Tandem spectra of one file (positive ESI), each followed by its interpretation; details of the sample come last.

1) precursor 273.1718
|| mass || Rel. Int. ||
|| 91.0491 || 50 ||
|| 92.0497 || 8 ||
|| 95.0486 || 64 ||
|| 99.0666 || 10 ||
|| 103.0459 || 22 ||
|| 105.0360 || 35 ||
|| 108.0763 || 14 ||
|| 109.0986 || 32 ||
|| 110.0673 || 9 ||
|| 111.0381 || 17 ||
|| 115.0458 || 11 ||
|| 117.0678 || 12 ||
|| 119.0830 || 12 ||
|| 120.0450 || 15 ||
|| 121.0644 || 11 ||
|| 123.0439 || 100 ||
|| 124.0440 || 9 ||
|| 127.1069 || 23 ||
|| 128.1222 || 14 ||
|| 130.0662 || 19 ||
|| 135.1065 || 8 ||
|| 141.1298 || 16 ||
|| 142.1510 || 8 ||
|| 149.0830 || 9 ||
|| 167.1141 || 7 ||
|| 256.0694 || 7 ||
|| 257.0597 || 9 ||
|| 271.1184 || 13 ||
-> Precursor loses C5H8O4 to 141.1298. By mass alone: 130.0662 C9H8N+. It comes off at 12.2 min.

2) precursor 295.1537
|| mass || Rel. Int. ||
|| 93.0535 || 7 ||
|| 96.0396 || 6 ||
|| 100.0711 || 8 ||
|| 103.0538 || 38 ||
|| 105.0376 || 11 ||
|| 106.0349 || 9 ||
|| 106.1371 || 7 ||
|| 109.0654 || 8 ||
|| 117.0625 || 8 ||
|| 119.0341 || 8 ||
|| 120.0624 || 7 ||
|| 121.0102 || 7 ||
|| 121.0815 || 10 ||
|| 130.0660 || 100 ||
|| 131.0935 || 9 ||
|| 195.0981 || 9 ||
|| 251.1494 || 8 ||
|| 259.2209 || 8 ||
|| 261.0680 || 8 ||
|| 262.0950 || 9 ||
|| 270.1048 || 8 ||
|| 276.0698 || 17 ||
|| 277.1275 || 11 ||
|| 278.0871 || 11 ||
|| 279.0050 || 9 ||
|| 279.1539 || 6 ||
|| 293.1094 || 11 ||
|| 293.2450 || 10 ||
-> By mass alone: 130.0660 C9H8N+, 109.0654 C7H9O+, 103.0538 C8H7+. It comes off at 12.3 min.

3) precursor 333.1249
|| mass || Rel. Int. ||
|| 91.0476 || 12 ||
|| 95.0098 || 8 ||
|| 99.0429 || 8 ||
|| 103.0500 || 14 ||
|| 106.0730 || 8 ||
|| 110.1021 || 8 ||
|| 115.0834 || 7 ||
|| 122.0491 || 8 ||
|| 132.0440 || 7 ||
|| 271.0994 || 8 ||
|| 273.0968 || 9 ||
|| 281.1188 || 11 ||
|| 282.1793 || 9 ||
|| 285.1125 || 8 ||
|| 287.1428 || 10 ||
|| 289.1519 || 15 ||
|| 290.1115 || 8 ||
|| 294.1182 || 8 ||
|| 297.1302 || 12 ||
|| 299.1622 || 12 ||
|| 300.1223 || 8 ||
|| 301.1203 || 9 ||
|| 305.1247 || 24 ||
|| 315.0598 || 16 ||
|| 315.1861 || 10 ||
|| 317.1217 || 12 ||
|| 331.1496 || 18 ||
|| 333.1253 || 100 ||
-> By mass alone: 103.0500 C3H7N2O2+. It comes off at 12.6 min.

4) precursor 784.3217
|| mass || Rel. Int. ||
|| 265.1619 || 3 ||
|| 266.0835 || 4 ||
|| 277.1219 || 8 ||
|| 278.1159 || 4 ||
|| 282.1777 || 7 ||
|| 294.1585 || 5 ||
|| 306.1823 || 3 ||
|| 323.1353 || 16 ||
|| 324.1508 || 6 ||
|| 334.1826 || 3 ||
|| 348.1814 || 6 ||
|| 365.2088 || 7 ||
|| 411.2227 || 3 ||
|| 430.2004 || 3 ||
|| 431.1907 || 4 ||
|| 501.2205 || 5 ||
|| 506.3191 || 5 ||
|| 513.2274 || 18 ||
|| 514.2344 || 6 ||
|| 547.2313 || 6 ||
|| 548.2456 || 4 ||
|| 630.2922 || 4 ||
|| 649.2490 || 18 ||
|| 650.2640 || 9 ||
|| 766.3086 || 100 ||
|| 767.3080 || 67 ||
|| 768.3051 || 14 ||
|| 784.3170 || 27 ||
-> Precursor loses H2O to 766.3086. Fragment formulas: 766.3086 C40H48NO14+, 649.2490 C32H41O14+. Tentative composition C40H50NO15+. Estimated probability 0.58. It comes off at 12.7 min.

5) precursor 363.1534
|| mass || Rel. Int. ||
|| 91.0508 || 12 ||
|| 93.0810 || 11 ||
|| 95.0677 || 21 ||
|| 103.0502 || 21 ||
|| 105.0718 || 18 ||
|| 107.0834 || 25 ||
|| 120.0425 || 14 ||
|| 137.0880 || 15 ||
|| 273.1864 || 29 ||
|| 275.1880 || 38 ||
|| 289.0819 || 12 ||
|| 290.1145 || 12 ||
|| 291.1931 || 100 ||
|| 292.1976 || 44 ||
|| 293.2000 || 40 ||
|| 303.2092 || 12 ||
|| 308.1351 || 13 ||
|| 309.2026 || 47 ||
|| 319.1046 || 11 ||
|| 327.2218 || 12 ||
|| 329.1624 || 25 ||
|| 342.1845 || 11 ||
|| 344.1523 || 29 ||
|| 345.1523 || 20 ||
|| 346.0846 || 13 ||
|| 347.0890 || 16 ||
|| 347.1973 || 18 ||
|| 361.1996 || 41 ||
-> By mass alone: 103.0502 C3H7N2O2+. It comes off at 12.0 min.

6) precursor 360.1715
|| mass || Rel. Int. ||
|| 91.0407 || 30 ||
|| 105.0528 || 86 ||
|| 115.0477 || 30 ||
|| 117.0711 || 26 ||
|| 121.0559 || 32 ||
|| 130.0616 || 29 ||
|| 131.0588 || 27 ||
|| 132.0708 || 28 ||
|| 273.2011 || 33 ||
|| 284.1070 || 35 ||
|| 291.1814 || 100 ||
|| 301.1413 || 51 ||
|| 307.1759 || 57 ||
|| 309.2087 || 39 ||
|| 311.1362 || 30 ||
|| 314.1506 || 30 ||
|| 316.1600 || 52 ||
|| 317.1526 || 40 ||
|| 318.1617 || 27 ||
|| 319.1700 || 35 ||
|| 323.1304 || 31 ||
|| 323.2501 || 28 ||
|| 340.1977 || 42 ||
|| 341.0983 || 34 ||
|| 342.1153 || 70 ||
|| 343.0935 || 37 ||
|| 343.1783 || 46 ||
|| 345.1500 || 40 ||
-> Precursor loses C2H2O to 318.1617. By mass alone: 117.0711 C9H9+. It comes off at 12.4 min.

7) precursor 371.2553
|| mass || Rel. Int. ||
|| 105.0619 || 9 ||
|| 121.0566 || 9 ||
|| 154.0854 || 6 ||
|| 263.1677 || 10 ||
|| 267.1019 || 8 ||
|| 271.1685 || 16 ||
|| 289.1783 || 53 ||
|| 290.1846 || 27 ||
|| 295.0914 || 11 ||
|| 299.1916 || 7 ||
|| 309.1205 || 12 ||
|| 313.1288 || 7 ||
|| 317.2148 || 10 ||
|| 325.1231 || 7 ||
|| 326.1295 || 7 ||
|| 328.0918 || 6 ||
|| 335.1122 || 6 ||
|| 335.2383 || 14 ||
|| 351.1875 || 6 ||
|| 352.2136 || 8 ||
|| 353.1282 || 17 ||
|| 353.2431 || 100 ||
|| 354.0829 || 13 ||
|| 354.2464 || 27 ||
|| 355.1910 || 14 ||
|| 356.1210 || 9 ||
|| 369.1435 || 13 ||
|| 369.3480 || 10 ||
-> Precursor loses H2O to 353.2431. Ranked ion formulas (unconfirmed): C19H35N2O5+ (33% of fragment height). The first would be C19H34N2O5 as [M+H]+. It comes off at 12.1 min.

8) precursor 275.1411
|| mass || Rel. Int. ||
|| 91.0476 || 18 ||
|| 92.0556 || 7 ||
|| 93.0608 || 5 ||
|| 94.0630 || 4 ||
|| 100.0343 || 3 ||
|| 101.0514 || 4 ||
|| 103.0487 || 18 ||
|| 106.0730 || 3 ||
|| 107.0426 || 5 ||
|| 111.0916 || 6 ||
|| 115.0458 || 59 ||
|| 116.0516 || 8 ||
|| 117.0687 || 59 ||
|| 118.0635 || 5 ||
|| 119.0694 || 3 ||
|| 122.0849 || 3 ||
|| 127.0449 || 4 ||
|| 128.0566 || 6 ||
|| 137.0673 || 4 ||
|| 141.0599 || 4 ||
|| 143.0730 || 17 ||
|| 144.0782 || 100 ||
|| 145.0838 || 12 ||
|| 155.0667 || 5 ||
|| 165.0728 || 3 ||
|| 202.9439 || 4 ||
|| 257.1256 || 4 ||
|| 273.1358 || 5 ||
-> Tentative composition C15H19N2O3+. It comes off at 12.4 min.

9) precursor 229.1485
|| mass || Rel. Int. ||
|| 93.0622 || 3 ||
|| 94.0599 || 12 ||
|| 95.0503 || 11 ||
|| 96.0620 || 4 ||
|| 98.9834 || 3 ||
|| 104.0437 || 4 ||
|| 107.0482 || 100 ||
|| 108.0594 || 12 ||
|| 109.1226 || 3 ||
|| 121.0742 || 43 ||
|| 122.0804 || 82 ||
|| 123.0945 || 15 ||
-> By mass alone: 122.0804 C4H12NO3+. It comes off at 12.0 min.

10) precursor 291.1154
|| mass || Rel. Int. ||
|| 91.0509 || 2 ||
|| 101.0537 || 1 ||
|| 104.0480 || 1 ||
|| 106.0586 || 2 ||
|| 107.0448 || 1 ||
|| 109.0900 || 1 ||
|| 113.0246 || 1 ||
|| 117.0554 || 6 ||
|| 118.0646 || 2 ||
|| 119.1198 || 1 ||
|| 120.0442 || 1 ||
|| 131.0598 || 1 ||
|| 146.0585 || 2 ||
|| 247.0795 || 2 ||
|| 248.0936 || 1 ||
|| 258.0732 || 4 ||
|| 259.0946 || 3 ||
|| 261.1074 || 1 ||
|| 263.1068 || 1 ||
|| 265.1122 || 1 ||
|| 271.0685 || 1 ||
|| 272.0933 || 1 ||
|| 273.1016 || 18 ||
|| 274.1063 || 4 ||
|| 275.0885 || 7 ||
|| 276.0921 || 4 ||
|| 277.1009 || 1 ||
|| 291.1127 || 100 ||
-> By mass alone: 118.0646 C8H8N+, 117.0554 C5H9O3+. It comes off at 12.6 min.

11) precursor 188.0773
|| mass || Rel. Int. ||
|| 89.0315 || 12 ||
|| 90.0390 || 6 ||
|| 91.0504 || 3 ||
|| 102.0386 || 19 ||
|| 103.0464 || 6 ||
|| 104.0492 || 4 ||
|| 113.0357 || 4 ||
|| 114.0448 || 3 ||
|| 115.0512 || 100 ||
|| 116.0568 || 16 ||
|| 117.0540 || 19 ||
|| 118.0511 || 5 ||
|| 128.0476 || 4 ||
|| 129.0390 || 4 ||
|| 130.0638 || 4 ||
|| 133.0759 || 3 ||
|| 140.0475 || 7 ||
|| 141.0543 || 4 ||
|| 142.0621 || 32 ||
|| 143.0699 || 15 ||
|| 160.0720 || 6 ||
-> By mass alone: 117.0540 C5H9O3+. It comes off at 12.5 min.

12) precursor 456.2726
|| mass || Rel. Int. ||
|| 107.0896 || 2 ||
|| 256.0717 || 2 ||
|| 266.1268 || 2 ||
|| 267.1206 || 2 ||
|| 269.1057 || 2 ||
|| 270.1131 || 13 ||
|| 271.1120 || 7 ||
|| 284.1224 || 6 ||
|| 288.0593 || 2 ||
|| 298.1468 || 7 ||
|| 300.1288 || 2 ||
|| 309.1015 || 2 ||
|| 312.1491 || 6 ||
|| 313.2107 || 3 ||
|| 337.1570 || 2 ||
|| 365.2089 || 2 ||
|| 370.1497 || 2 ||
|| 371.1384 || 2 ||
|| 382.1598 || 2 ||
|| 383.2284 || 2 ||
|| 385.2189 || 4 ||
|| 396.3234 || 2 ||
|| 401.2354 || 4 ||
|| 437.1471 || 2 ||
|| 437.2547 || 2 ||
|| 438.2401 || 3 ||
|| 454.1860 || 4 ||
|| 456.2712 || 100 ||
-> Precursor loses C3H9NO2 to 365.2089. It comes off at 12.4 min.

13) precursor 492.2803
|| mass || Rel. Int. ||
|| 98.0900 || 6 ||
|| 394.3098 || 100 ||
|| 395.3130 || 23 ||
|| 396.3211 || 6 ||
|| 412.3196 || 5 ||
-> Fragment formulas: 412.3196 C27H42NO2+, 394.3098 C27H40NO+. Ion C27H42NO5S+, likely [M+H]+ of C27H41NO5S; structure open. Estimated probability 0.70. It comes off at 12.6 min.

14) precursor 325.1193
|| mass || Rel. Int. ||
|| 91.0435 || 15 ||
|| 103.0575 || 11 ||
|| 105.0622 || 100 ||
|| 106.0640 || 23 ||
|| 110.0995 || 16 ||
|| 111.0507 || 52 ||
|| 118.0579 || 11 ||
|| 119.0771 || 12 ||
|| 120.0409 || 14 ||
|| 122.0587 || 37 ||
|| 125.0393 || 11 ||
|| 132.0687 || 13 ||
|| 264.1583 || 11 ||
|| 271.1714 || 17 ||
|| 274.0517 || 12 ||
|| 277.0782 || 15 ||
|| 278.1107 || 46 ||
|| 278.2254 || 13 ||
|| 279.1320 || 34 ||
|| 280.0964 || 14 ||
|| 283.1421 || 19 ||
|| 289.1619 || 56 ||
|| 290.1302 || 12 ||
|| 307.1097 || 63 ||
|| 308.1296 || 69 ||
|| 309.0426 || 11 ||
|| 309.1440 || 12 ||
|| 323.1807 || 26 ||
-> Precursor loses H2O to 307.1097, CH3NO to 280.0964. It comes off at 12.6 min.

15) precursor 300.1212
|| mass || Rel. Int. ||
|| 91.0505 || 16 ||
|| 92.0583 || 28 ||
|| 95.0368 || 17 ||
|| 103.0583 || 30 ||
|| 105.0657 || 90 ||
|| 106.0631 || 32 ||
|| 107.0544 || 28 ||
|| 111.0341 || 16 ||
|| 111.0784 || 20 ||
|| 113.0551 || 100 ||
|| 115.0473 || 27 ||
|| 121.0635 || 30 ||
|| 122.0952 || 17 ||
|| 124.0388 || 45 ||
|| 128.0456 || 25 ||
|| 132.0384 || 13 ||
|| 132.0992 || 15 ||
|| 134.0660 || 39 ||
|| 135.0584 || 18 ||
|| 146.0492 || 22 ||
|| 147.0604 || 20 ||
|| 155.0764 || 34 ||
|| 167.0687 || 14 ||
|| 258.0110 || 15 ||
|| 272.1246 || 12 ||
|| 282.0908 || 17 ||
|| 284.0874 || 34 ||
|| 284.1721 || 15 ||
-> Precursor loses CO to 272.1246. By mass alone: 105.0657 C3H9N2O2+. It comes off at 12.4 min.

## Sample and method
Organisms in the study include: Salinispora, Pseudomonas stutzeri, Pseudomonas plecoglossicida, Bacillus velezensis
Mass spectrometer: micrOTOF-Q II
Preparation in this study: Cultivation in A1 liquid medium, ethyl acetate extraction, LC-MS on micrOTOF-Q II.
Extract: ethyl acetate
Medium: A1 liquid medium
Material: culture extract
Dataset: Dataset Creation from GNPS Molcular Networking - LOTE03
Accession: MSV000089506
